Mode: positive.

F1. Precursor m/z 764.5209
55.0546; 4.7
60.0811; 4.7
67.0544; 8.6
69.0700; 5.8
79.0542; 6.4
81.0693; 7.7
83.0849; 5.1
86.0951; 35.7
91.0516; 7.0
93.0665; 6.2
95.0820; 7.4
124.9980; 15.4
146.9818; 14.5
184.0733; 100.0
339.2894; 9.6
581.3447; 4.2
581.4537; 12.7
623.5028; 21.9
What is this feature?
Tentative composition C43H75NO8P+. RT = 17.0 min

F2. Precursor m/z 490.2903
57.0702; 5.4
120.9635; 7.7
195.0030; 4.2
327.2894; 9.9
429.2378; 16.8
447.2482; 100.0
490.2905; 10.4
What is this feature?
Ion formula C22H46NNaO7P+; adduct and structure open. This scan alone may not settle the call. RT = 16.8 min

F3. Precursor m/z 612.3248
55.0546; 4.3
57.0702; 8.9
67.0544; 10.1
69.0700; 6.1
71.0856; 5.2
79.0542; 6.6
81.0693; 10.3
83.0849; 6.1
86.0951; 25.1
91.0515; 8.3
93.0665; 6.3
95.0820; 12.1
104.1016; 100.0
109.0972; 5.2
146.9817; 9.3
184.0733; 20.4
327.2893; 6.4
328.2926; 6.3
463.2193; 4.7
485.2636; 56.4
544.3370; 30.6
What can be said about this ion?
Low-mass fragments fit 83.0849 C6H11+, 81.0693 C6H9+. RT = 16.8 min

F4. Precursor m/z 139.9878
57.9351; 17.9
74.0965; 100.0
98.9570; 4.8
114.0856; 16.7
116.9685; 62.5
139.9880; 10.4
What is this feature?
Likely inorganic or metal-containing ion. This scan alone may not settle the call. RT = 16.7 min

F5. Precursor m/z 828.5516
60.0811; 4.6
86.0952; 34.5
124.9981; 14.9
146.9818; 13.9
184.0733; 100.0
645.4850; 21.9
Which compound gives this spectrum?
Tentative composition C46H80NNaO8P+. RT = 16.9 min

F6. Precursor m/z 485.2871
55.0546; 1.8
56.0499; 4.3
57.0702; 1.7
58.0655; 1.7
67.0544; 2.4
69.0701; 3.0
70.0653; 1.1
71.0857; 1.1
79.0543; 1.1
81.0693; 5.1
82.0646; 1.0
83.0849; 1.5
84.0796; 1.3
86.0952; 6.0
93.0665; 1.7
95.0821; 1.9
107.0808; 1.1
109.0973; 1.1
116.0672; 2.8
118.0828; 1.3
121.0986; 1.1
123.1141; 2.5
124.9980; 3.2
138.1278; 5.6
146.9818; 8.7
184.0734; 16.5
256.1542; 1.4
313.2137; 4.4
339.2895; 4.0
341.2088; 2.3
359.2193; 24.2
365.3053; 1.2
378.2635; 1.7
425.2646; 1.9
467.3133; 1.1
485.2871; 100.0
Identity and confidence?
Low-mass fragments fit 83.0849 C6H11+, 81.0693 C6H9+. RT = 17.0 min

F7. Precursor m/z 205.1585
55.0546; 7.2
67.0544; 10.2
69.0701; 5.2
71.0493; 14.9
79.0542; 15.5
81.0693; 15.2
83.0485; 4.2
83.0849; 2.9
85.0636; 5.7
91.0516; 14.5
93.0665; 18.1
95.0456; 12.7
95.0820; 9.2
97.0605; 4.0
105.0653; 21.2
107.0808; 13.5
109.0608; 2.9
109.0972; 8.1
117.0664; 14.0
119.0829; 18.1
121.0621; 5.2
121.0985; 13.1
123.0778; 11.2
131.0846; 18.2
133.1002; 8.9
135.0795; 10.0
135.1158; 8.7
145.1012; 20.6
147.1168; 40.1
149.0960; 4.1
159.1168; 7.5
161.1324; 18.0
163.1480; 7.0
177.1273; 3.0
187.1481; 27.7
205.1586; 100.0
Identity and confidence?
Tentative composition C14H21O+. This spectrum alone may not be enough to confirm it. RT = 16.7 min

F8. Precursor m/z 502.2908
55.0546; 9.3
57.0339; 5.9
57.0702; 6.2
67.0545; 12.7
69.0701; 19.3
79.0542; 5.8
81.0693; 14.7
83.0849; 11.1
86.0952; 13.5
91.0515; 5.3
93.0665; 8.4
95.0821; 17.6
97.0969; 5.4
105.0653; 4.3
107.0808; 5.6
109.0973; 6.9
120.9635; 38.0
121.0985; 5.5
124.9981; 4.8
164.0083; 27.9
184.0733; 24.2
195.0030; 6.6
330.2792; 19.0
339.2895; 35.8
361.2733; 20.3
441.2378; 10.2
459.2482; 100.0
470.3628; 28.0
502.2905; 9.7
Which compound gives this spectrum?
Ion formula C23H46NNaO7P+; adduct and structure open. RT = 16.8 min

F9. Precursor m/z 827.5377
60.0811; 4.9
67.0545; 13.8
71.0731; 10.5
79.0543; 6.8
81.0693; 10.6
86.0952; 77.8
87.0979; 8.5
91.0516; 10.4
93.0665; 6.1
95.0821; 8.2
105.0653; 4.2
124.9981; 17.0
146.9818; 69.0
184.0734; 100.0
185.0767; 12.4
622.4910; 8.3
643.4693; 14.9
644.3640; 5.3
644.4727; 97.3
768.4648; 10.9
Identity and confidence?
Tentative composition C46H78NNaO8P+. Likely class: Glycerophospholipids. What was isolated is the M+1 isotope of that ion. RT = 16.8 min

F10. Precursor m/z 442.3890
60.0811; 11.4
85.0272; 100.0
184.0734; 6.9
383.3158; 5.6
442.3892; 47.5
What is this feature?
Likely the lipid CAR 19:0 (C26H51NO4, [M+H]+). RT = 16.9 min.
Peak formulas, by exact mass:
- 60.0811: C3H10N+
- 85.0272: C4H5O2+
- 442.3892: C26H52NO4+ precursor

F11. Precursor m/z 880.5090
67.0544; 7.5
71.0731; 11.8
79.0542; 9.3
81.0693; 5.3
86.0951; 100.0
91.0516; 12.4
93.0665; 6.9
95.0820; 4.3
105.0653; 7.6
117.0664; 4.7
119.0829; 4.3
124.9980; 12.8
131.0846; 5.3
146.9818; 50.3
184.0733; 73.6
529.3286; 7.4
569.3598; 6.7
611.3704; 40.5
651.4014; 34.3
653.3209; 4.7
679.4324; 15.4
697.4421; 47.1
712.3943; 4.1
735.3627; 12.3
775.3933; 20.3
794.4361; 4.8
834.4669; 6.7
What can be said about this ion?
Low-mass fragments fit 131.0846 C10H11+, 105.0653 C3H9N2O2+, 81.0693 C6H9+. RT = 17.0 min

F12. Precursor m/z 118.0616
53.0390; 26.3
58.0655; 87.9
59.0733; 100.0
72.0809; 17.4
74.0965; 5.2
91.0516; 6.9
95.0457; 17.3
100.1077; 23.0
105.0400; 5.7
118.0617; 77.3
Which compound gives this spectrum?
Tentative composition C3H8N3O2+. This spectrum alone may not be enough to confirm it. RT = 16.9 min

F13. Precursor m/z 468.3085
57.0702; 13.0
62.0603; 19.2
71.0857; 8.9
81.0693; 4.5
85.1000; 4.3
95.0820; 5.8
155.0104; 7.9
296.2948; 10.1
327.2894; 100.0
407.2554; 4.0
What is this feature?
Ion formula C22H47NO7P+; adduct and structure open. RT = 16.8 min

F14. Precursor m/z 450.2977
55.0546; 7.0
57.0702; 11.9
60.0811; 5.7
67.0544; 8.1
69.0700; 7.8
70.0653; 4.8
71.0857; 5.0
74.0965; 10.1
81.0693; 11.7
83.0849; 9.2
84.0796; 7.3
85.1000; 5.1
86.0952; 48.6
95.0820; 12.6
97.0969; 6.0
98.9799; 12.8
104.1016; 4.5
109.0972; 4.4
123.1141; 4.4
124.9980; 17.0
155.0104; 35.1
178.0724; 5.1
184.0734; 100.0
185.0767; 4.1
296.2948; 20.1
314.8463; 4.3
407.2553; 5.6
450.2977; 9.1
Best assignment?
Ion formula C22H45NO6P+; adduct and structure open. Another ion of the same compound would help confirm this. RT = 16.7 min

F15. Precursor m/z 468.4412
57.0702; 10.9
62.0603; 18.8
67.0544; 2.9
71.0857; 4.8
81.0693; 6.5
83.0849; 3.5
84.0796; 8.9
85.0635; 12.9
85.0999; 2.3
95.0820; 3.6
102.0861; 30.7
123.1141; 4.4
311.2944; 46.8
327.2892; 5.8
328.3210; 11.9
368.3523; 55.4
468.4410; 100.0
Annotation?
Low-mass fragments fit 83.0849 C6H11+, 81.0693 C6H9+. RT = 17.1 min

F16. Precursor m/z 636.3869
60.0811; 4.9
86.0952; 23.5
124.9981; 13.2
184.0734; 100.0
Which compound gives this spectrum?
Tentative composition C31H59NO10P+. This spectrum alone may not be enough to confirm it. RT = 17.1 min

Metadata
Organism or sample type: Caenorhabditis elegans
Instrument: Q Exactive HF
Material: worm body (endo-metabolome)
Genotype: cest-33 mutant
Method: positive ion mode
Dataset: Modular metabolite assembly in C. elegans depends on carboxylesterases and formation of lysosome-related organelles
